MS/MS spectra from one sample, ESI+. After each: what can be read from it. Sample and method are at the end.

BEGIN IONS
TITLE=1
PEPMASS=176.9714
50.9995 8
64.9786 10
66.9943 2
78.9943 6
95.9970 4
97.0048 10 CH6O3P+ loss of HPO3
98.9841 54
116.9946 2
158.9605 87 CH5O5P2+ loss of H2O
159.1169 1
176.9711 100 CH7O6P2+ (precursor)
END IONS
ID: [M+H]+ of CH6O6P2; best candidate, uncertain: Medronic acid, O=P(O)(O)CP(=O)(O)O. Likely class: Organic phosphonic acids and derivatives. Eluted at 557 s.
Structure candidates for CH6O6P2 [M+H]+, most likely first: Medronic acid, O=P(O)(O)CP(=O)(O)O 65% | other 35%

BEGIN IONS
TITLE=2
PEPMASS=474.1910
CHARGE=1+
70.0650 31 C4H8N+
99.0077 2
104.0940 2
152.1052 2
154.0497 20 C7H8NO3+
176.9262 2
183.1492 7 C10H19N2O+
229.1545 100 C11H21N2O3+
246.0430 11 C9H12NO5S+
366.3319 2
410.1932 4
432.4302 2
446.8473 2
464.3138 2
END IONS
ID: C20H32N3O8S+; most likely C20H31N3O8S as [M+H]+. No structure assigned. Eluted at 556 s.

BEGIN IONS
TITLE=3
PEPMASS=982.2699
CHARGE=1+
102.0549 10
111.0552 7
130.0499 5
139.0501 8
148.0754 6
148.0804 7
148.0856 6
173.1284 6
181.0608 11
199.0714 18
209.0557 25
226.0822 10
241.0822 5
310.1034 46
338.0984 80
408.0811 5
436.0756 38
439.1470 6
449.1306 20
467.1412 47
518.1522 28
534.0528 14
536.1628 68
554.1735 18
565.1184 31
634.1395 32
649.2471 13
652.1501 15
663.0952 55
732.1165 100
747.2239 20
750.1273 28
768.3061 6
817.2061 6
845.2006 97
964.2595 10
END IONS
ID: Precursor loses H2O to 964.2595. Fragments with one fitting formula: 173.1284 C8H17N2O2+, 139.0501 C6H7N2O2+, 130.0499 C5H8NO3+, 111.0552 C5H7N2O+, 102.0549 C4H8NO2+. No formula scored well. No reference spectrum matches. Eluted at 565 s.

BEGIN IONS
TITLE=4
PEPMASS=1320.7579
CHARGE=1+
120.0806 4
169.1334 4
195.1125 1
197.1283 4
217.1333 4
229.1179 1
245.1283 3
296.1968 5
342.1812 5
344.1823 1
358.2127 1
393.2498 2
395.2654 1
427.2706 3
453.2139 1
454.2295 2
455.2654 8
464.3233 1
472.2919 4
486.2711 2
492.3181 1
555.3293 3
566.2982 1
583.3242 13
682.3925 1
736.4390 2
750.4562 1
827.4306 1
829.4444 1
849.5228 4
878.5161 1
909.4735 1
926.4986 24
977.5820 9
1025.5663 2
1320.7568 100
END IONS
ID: Fragments with one fitting formula: 169.1334 C9H17N2O+, 120.0806 C8H10N+. Possible markers: 120.0806 (phenylalanine immonium). No formula scored well. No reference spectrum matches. Eluted at 564 s.

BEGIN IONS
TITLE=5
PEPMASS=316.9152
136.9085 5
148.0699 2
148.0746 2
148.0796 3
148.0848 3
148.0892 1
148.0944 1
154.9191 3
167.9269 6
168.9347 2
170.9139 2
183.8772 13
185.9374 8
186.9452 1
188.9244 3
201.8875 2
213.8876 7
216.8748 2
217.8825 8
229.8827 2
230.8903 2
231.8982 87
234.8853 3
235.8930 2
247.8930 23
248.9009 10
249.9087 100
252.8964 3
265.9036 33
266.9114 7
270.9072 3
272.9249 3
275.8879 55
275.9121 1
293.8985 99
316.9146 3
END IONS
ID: Likely inorganic or metal-containing ion. Eluted at 555 s.

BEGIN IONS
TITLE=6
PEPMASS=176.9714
50.9995 8
64.9787 9
66.9943 2
78.9943 6
95.9970 3
97.0048 11 CH6O3P+ loss of HPO3
98.9841 60
116.9947 3
140.9502 1
158.9606 97 CH5O5P2+ loss of H2O
176.9712 100 CH7O6P2+ (precursor)
END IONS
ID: [M+H]+ of CH6O6P2; best candidate, uncertain: Medronic acid, O=P(O)(O)CP(=O)(O)O. Likely class: Organic phosphonic acids and derivatives. Eluted at 554 s.
Structure candidates for CH6O6P2 [M+H]+, most likely first: Medronic acid, O=P(O)(O)CP(=O)(O)O 65% | other 35%

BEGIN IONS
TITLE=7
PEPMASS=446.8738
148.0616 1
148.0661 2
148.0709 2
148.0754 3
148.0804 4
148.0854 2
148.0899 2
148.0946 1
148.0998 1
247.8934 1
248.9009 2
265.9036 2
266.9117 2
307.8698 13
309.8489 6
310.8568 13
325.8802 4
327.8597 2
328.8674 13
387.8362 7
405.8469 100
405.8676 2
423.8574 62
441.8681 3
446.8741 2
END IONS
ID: Likely inorganic or metal-containing ion. Eluted at 552 s.

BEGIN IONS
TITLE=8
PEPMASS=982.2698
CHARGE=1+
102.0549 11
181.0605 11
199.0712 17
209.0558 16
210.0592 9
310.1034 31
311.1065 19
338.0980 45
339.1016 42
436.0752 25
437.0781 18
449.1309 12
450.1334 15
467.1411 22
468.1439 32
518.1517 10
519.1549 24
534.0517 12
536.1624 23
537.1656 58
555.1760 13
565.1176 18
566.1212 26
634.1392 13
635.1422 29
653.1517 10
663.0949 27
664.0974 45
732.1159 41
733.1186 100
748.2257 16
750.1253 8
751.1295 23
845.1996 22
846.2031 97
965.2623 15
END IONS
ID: Fragments with one fitting formula: 102.0549 C4H8NO2+. No formula scored well. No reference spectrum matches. Eluted at 568 s.

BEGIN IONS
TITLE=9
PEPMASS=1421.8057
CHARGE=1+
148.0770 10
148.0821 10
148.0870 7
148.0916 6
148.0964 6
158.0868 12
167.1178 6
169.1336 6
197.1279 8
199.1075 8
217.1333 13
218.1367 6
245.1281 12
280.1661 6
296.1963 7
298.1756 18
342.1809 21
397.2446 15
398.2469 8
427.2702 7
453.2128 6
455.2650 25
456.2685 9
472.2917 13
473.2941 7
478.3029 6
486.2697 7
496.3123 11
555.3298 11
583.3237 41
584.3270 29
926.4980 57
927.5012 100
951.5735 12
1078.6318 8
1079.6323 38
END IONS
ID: Fragments with one fitting formula: 169.1336 C9H17N2O+, 167.1178 C9H15N2O+. No formula scored well. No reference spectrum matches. Eluted at 564 s.

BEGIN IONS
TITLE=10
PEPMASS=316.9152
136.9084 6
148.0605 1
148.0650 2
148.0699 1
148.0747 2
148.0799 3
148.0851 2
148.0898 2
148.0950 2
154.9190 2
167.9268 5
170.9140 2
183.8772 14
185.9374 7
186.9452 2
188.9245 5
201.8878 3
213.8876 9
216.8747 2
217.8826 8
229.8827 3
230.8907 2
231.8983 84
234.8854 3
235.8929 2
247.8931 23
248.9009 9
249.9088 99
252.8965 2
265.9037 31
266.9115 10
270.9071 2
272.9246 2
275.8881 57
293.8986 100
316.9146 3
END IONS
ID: Likely inorganic or metal-containing ion. Eluted at 558 s.

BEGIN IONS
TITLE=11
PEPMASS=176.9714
50.9995 7
64.9787 7
66.9942 1
78.9943 5
95.9970 2
97.0048 9 CH6O3P+ loss of HPO3
98.9841 52
116.9946 2
140.9500 1
158.9606 92 CH5O5P2+ loss of H2O
159.1168 1
176.9712 100 CH7O6P2+ (precursor)
END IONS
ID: [M+H]+ of CH6O6P2; best candidate, uncertain: Medronic acid, O=P(O)(O)CP(=O)(O)O. Likely class: Organic phosphonic acids and derivatives. Eluted at 560 s.
Structure candidates for CH6O6P2 [M+H]+, most likely first: Medronic acid, O=P(O)(O)CP(=O)(O)O 65% | other 35%

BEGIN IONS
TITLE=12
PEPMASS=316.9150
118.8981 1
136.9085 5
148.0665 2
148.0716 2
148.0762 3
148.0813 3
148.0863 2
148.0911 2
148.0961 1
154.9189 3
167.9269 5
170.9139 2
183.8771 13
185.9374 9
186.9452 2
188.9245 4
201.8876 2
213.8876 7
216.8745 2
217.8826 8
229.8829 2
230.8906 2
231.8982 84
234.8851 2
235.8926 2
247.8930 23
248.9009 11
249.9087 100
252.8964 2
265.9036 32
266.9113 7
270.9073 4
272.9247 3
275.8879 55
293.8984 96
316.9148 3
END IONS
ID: Likely inorganic or metal-containing ion. Eluted at 569 s.

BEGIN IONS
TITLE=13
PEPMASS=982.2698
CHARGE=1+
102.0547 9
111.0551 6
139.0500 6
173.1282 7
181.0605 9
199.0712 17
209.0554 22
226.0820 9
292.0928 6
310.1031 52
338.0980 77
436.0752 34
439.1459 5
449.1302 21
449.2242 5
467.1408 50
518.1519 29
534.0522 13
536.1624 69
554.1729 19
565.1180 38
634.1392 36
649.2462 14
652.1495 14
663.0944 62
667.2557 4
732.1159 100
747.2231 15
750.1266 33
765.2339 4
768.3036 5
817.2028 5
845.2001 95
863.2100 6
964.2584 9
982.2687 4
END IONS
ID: Fragments with one fitting formula: 173.1282 C8H17N2O2+, 139.0500 C6H7N2O2+, 111.0551 C5H7N2O+, 102.0547 C4H8NO2+. No formula scored well. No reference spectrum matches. Eluted at 567 s.

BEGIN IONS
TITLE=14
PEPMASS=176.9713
50.9994 6
64.9786 9
66.9942 1
78.9942 6
91.0541 1
95.9969 3
97.0048 8 CH6O3P+ loss of HPO3
98.9840 54
148.0654 1
148.0702 1
148.0749 1
148.0799 2
148.0850 2
148.0898 1
148.0947 1
158.9605 100 CH5O5P2+ loss of H2O
176.9711 80 CH7O6P2+ (precursor)
END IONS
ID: [M+H]+ of CH6O6P2; best candidate, uncertain: Medronic acid, O=P(O)(O)CP(=O)(O)O. Eluted at 568 s.
Structure candidates for CH6O6P2 [M+H]+, most likely first: Medronic acid, O=P(O)(O)CP(=O)(O)O 65% | other 35%

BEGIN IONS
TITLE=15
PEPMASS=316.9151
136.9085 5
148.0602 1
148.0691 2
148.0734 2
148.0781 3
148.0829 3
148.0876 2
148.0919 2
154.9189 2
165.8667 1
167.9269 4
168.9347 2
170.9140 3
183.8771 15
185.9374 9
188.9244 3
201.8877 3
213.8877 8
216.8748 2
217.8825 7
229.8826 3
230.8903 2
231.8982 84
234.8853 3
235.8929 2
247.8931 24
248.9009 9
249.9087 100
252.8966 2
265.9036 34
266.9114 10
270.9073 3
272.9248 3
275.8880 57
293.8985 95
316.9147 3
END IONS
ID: Likely inorganic or metal-containing ion. Eluted at 551 s.

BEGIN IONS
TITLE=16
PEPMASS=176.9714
50.9994 8
64.9786 9
66.9943 3
78.9943 5
95.9970 4
97.0048 9 CH6O3P+ loss of HPO3
98.9841 52
116.9946 3
140.9500 1
158.9606 87 CH5O5P2+ loss of H2O
176.9711 100 CH7O6P2+ (precursor)
END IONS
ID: [M+H]+ of CH6O6P2; best candidate, uncertain: Medronic acid, O=P(O)(O)CP(=O)(O)O. Eluted at 551 s.
Structure candidates for CH6O6P2 [M+H]+, most likely first: Medronic acid, O=P(O)(O)CP(=O)(O)O 65% | other 35%

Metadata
Organism or sample type: Escherichia coli
Mass spectrometer: Orbitrap Fusion Lumos
Preparation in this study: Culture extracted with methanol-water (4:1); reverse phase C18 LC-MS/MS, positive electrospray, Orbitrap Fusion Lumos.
Extract: methanol-water (4:1)
Treatment: cholic acid and deoxycholic acid
Material: bacterial culture
Method: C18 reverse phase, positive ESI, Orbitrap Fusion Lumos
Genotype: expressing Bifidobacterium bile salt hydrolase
Bile acid set: unconjugated (CD)
Strain: BL21(DE3)
Project: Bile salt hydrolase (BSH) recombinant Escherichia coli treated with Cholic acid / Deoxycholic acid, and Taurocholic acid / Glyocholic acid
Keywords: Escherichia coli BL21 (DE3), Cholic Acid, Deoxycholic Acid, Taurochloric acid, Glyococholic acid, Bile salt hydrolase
